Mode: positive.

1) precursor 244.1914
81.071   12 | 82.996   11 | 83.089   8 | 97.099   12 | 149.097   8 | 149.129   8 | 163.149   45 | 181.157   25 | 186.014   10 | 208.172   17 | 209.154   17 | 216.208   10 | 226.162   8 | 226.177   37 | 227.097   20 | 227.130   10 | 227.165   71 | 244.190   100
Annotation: Ion formula C13H26NO3+; adduct and structure open. RT = 3.3 min

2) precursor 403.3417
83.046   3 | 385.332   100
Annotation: [M+H]+ of C23H46O5; a weak lead is [3-hydroxy-2,2-bis(hydroxymethyl)propyl] octadecanoate, CCCCCCCCCCCCCCCCCC(=O)OCC(CO)(CO)CO or something close to it. Class: Fatty Acyls. RT = 3.4 min.
Assigned peaks: 385.332 C23H45O4+
Ranked candidates for C23H46O5 [M+H]+: [3-hydroxy-2,2-bis(hydroxymethyl)propyl] octadecanoate, CCCCCCCCCCCCCCCCCC(=O)OCC(CO)(CO)CO: 22%; CC(CCC(C(=O)OCC(CO)(CO)CO)C(C)CC(C)(C)C)CC(C)(C)C: 6%; not listed: 72%

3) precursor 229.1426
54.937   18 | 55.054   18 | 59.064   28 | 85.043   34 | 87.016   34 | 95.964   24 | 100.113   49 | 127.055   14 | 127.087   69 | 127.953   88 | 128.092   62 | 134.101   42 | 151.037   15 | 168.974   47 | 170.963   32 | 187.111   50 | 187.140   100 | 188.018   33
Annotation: Best ion formula, uncertain: C12H21O4+. Possibly formed in the source. Much of the strong signal is not assigned to this ion. RT = 3.4 min

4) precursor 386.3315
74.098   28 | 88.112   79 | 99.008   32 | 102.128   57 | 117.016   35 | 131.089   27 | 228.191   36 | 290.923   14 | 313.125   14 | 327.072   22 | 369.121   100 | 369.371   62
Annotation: By mass alone: 102.128 C6H16N+, 99.008 C4H3O3+, 88.112 C5H14N+. No confident formula. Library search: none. RT = 3.5 min

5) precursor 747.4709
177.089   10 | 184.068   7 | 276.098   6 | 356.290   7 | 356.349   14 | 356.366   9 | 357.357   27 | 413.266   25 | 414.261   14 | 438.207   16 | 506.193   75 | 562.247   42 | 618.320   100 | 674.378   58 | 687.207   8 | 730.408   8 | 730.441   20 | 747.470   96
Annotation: Losses from the precursor: NH3 to 730.441. Formula candidates: C43H63N4O7+ (83% of fragment height). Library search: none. RT = 3.5 min

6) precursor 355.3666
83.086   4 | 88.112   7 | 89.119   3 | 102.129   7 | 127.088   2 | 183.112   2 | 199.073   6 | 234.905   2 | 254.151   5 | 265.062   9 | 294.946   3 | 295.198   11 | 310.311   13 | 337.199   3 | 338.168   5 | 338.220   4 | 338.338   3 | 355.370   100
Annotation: Losses from the precursor: NH3 to 338.338. By mass alone: 88.112 C5H14N+, 83.086 C6H11+. No confident formula. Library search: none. RT = 3.6 min

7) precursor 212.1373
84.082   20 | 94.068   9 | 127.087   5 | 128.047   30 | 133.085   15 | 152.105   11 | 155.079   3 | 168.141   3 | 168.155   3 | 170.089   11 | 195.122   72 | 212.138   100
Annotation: Losses from the precursor: C3H6 to 170.089. By mass alone: 84.082 C5H10N+. Commonly read as 84.082 (lysine or pipecolate immonium), though other structures fit. No confident formula. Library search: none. RT = 3.6 min

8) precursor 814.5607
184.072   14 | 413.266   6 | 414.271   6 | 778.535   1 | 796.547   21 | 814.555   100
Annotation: Likely the lipid PC 36:4;O2 (C44H80NO10P, [M+H]+). RT = 3.7 min.
Assigned peaks: 814.555 precursor; 796.547 C44H79NO9P+; 184.072 C5H15NO4P+

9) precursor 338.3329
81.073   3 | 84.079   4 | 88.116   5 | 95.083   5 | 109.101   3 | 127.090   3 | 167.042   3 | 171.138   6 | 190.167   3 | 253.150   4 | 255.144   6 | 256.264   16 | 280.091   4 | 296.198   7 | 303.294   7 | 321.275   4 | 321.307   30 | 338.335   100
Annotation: Losses from the precursor: NH3 to 321.307, H2O + NH3 to 303.294. By mass alone: 109.101 C8H13+. No confident formula. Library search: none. RT = 3.8 min

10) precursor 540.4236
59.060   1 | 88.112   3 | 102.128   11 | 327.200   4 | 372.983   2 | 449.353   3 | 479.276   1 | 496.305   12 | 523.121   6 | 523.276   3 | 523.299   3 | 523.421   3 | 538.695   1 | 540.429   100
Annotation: By mass alone: 102.128 C6H16N+, 88.112 C5H14N+, 59.060 C2H7N2+. No confident formula. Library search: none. RT = 3.9 min

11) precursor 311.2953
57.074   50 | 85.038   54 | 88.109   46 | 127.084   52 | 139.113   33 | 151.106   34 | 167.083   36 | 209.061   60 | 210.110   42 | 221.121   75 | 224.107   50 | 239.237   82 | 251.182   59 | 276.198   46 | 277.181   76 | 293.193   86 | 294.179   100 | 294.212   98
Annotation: By mass alone: 139.113 C9H15O+. No confident formula. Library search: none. RT = 3.9 min

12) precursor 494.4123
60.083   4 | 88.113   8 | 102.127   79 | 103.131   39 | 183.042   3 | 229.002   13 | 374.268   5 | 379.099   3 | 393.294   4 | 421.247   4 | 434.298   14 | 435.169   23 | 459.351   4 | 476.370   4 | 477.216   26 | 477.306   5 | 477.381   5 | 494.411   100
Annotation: By mass alone: 102.127 C6H16N+, 88.113 C5H14N+. No confident formula. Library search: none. RT = 3.9 min

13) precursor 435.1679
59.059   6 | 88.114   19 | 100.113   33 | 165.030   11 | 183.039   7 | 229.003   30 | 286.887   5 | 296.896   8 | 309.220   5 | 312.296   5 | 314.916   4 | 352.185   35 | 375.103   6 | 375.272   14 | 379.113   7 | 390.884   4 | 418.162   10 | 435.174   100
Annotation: By mass alone: 100.113 C6H14N+, 59.059 C2H7N2+. No confident formula. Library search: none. RT = 4.0 min

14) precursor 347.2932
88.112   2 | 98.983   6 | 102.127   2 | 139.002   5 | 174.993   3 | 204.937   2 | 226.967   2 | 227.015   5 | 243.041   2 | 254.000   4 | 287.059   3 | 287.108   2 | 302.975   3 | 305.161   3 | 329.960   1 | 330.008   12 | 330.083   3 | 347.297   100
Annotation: By mass alone: 102.127 C6H16N+, 88.112 C5H14N+. No confident formula. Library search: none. RT = 4.1 min

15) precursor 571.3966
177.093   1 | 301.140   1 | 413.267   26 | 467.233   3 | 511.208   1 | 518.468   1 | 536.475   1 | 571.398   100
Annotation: [M+Na]+ of C33H56O6; a weak lead is cholesteryl galactoside, CC(C)CCCC(C)C1CCC2C3CC=C4CC(OC5OC(CO)C(O)C(O)C5O)CCC4(C)C3CCC12C or something close to it. Another ion of the same compound would help confirm this. RT = 4.1 min.
Assigned peaks: 571.398 precursor; 413.267 C24H38NaO4+; 301.140 C16H22NaO4+

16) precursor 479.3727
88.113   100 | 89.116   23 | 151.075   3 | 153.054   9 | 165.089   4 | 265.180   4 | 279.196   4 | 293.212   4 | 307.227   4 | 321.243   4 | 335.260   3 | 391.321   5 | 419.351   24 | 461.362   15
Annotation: Best ion formula, uncertain: C29H51O5+. Possibly formed in the source. RT = 4.1 min

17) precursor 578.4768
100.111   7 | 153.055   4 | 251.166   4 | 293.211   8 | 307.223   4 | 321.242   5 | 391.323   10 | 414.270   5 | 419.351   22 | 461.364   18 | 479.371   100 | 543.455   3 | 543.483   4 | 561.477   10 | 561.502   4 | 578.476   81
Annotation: By mass alone: 100.111 C6H14N+. Formula candidates: C35H64NO5+ (76% of fragment height). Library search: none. RT = 4.1 min

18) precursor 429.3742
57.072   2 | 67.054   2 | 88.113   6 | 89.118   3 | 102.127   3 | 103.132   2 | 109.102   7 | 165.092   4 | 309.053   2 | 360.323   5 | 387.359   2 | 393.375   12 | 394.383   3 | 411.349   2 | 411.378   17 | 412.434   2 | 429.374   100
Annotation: By mass alone: 109.102 C8H13+, 102.127 C6H16N+, 88.113 C5H14N+, 67.054 C5H7+. No confident formula. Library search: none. RT = 4.4 min

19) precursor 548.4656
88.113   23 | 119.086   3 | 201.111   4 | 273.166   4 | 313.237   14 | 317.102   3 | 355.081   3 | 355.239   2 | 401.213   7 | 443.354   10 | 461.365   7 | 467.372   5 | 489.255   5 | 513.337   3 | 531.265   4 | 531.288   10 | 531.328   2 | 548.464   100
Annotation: By mass alone: 119.086 C9H11+, 88.113 C5H14N+. Formula candidates: C34H62NO4+ (34% of fragment height). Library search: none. RT = 4.4 min

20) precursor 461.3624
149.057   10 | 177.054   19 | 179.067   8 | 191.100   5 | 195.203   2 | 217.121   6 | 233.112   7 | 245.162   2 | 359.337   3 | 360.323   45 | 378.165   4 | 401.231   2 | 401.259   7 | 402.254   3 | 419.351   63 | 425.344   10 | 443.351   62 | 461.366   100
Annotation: Ion C29H49O4+, likely [M+H]+ of C29H48O4; structure open. RT = 4.4 min.
Assigned peaks: 461.366 precursor; 443.351 C29H47O3+; 425.344 C29H45O2+; 419.351 C27H47O3+; 217.121 C14H17O2+; 177.054 C10H9O3+
Ranked candidates for C29H48O4 [M+H]+: Cc1c(O)c(C)c(C(=O)O)c2c1CCC(C)(CCCC(C)CCCC(C)CCCC(C)C)O2: 6%; Cc1c(C)c2c(c(C(=O)O)c1O)CCC(C)(CCCC(C)CCCC(C)CCCC(C)C)O2: 5%; not listed: 89%

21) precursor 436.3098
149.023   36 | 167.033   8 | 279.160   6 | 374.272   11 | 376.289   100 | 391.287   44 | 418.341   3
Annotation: Losses from the precursor: CH3NO to 391.287, C2H4O2 to 376.289. No confident formula. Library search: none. RT = 4.5 min

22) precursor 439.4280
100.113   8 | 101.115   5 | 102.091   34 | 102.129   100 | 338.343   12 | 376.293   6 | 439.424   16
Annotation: Formula candidates: C27H55N2O2+ (69% of fragment height). The first would be C27H54N2O2 as [M+H]+. If C27H55N2O2+: peaks explained: 338.343 C22H44NO+, 102.129 C6H16N+, 102.091 C5H12NO+, 100.113 C6H14N+. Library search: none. RT = 4.5 min

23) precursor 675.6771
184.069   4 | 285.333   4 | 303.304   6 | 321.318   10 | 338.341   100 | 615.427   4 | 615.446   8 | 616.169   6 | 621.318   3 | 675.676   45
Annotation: Likely the lipid FA 22:1 amide (C22H43NO, [2M+H]+). Another ion of the same compound would help confirm this. RT = 4.6 min.
Assigned peaks: 675.676 precursor; 338.341 C22H44NO+; 303.304 C22H39+

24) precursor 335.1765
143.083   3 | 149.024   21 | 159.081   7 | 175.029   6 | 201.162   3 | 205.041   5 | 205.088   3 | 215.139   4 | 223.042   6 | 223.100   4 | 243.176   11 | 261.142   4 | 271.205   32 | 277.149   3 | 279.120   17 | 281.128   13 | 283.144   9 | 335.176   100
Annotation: Best ion formula, uncertain: C19H28O3P+. Possibly formed in the source. RT = 4.6 min

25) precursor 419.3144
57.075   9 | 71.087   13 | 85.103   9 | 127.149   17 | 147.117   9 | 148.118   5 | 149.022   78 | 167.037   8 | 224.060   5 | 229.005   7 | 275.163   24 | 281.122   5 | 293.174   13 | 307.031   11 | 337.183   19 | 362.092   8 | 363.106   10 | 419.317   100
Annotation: Ion formula C26H43O4+; adduct and structure open. This scan alone may not settle the call. RT = 4.6 min

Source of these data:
Organism or sample type: Rattus norvegicus
Study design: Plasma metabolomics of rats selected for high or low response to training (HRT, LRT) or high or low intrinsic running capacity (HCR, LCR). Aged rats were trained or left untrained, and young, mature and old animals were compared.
Run details: time: 106 week of age; sex: Female; material: plasma; method: RP LC-QTOF; treatment: 8 weeks exercise training; strain: high responder to training (HRT)
Dataset: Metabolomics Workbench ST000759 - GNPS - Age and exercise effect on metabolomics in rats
